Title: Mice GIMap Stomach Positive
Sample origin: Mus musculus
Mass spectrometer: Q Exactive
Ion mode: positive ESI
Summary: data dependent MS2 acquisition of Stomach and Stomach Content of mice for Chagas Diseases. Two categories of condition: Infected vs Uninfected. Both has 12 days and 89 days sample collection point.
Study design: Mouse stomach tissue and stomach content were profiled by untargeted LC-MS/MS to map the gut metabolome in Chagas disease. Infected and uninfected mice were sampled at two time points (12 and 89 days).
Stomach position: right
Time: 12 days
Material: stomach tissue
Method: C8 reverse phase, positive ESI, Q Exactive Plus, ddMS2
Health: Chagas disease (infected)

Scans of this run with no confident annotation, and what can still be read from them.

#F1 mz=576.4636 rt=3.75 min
55.0544: I = 9 C4H7+
57.0701: I = 30 C4H9+
59.0493: I = 30 C3H7O+
67.0542: I = 11 C5H7+
69.0698: I = 10 C5H9+
71.0855: I = 19 C5H11+
73.0284: I = 21 C3H5O2+
77.0054: I = 11 C2H5OS+
81.0697: I = 8 C6H9+
83.0854: I = 8 C6H11+
85.1009: I = 14 C6H13+
95.0853: I = 7 C7H11+
97.1010: I = 9 C7H13+
105.0003: I = 100 C3H5O2S+
111.1166: I = 9 C8H15+
273.1880: I = 7 C15H29O2S+
345.2100: I = 11
531.4073: I = 14 C30H59O5S+
Interpretation: C32H66NO5S+; most likely C32H62O5S as [M+NH4]+. No structure assigned. Class: Carboxylic acids and derivatives. (p = 0.89).
Ranked candidates for C32H62O5S [M+NH4]+: CCCCCCCCCCCCCCOC(=O)CCS(=O)CCC(=O)OCCCCCCCCCCCC (in silico) 20% | something else 80%

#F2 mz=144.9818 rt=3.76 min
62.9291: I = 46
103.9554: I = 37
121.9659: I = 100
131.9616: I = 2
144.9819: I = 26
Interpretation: Likely inorganic or metal-containing ion. (p = 0.80)

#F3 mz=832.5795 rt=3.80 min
59.0493: I = 13 C3H7O+
60.0809: I = 6 C3H10N+
67.0542: I = 4 C5H7+
71.0729: I = 10
81.0697: I = 4 C6H9+
86.0962: I = 55 C5H12N+
87.0995: I = 3
91.0540: I = 6 C7H7+
95.0853: I = 4
98.9840: I = 5
104.1068: I = 4
105.0696: I = 3
124.9996: I = 26
146.9815: I = 20 C2H5NaO4P+
184.0730: I = 100
185.0766: I = 11
649.5140: I = 13
773.5058: I = 4
Interpretation: Best ion formula, uncertain: C46H84NNaO8P+. (p = 0.57)

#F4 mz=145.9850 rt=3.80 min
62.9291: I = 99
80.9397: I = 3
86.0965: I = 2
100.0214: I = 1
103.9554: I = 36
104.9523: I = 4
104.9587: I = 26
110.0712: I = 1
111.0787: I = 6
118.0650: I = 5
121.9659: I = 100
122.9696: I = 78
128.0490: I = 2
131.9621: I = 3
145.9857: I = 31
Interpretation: Likely inorganic or metal-containing ion. (p = 0.80)

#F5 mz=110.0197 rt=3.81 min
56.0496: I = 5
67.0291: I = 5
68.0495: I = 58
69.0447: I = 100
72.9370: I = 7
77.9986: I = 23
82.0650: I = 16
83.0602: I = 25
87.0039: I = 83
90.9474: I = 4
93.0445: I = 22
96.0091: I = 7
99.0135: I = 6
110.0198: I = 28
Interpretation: No confident match or formula.

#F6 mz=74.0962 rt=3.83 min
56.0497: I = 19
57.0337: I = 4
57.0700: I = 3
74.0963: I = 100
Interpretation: Best ion formula, uncertain: C4H12N+.

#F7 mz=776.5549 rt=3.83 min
55.0545: I = 13 C4H7+
57.0337: I = 16 C3H5O+
59.0493: I = 48 C3H7O+
67.0542: I = 35 C5H7+
69.0698: I = 12 C5H9+
79.0541: I = 28 C6H7+
81.0697: I = 27 C6H9+
86.0962: I = 30 C5H12N+
91.0540: I = 35 C7H7+
93.0696: I = 23 C7H9+
95.0853: I = 17 C7H11+
105.0697: I = 19 C8H9+
119.0854: I = 12 C9H11+
124.9997: I = 23 C2H6O4P+
184.0730: I = 100 C5H15NO4P+
385.2725: I = 67 C25H37O3+
387.2871: I = 11 C25H39O3+
392.2917: I = 21 C20H43NO4P+
Interpretation: Best ion formula, uncertain: C45H79NO7P+. (p = 0.85)

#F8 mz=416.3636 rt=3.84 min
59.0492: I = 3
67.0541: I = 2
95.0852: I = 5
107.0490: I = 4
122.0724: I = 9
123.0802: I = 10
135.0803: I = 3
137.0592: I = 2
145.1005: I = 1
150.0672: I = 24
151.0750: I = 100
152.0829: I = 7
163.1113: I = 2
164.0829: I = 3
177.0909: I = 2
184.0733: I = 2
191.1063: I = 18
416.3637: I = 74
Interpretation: Low-mass fragments fit 151.0750 C9H11O2+, 123.0802 C8H11O+, 95.0852 C7H11+. Candidate ion formulas, none certain: C24H51NO2P+ (score 0.11, explains 97%).

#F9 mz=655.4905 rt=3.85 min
55.0543: I = 3
57.0337: I = 21 C3H5O+
59.0493: I = 100 C3H7O+
67.0541: I = 6 C5H7+
69.0699: I = 5 C5H9+
81.0698: I = 8 C6H9+
87.0440: I = 13 C4H7O2+
89.0595: I = 3
95.0853: I = 8 C7H11+
97.0645: I = 3
99.0800: I = 5 C6H11O+
115.0753: I = 11 C6H11O2+
117.0908: I = 14 C6H13O2+
175.1324: I = 6 C9H19O3+
317.2075: I = 7 C18H30NaO3+
319.2246: I = 5 C18H32NaO3+
375.2521: I = 9 C23H35O4+
655.4876: I = 55 C39H68NaO6+ precursor
Interpretation: Best ion formula, uncertain: C39H68NaO6+.

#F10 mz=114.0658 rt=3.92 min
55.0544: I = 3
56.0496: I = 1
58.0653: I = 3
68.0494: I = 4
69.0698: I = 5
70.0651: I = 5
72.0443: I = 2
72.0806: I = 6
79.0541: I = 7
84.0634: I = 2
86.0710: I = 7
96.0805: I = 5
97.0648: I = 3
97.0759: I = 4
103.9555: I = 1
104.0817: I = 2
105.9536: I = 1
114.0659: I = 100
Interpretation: Composition C4H8N3O+; not identified further.

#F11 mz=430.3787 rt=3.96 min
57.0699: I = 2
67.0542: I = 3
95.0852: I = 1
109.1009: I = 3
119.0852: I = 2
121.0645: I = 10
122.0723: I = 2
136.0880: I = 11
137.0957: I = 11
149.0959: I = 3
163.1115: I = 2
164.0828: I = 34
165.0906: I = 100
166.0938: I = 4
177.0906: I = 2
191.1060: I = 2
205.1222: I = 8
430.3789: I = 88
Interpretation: Low-mass fragments fit 137.0957 C9H13O+, 121.0645 C8H9O+. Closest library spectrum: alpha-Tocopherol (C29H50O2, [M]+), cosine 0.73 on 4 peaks; too weak to name it.

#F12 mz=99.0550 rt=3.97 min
54.0339: I = 1
55.0543: I = 2
56.0497: I = 28 C3H6N+
57.0449: I = 7 C2H5N2+
58.0289: I = 14 C2H4NO+
58.0653: I = 14
67.0417: I = 1
68.0495: I = 1
69.0445: I = 1
70.0650: I = 2
71.0603: I = 5 C3H7N2+
72.0443: I = 9 C3H6NO+
72.0806: I = 2
80.0493: I = 2
81.0446: I = 6 C4H5N2+
82.0287: I = 2 C4H4NO+
82.0649: I = 42
99.0551: I = 100 C4H7N2O+ precursor
Interpretation: Composition C4H7N2O+; not identified further. (p = 1.00)

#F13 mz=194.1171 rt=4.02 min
56.0497: I = 5 C3H6N+
58.0653: I = 19 C3H8N+
70.0651: I = 6 C4H8N+
83.0603: I = 5
85.0758: I = 6
95.0599: I = 6
107.0490: I = 14 C7H7O+
109.0759: I = 5
110.0710: I = 9
111.0915: I = 13
112.0867: I = 12
114.1023: I = 5
135.0437: I = 71 C8H7O2+
136.0864: I = 16
151.0973: I = 10
153.1129: I = 12
177.1132: I = 8
194.1173: I = 100 C11H16NO2+ precursor
Interpretation: C11H16NO2+; most likely C11H15NO2 as [M+H]+. No structure assigned. (p = 0.83).
Ranked candidates for C11H15NO2 [M+H]+: Butyl 4-aminobenzoate, CCCCOC(=O)c1ccc(N)cc1 8% | CNC(C)Cc1cccc(C(=O)O)c1 (in silico) 3% | something else 89%

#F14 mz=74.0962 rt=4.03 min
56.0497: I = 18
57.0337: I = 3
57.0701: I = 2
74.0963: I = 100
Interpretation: Best ion formula, uncertain: C4H12N+. Possibly formed in the source.

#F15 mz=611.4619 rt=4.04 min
55.0544: I = 4 C4H7+
57.0700: I = 7 C4H9+
59.0491: I = 3 C3H7O+
67.0542: I = 17 C5H7+
69.0698: I = 10 C5H9+
71.0855: I = 3 C5H11+
79.0539: I = 10 C6H7+
81.0698: I = 16 C6H9+
83.0854: I = 5 C6H11+
88.0389: I = 3
91.0542: I = 4 C7H7+
93.0696: I = 9 C7H9+
95.0856: I = 13 C7H11+
109.1010: I = 3 C8H13+
121.1009: I = 4 C9H13+
307.3004: I = 4
331.2246: I = 13 C19H32NaO3+
611.4623: I = 100 C37H64NaO5+ precursor
Interpretation: Best ion formula, uncertain: C37H64NaO5+. Another ion of the same compound would help confirm this. (p = 0.59)
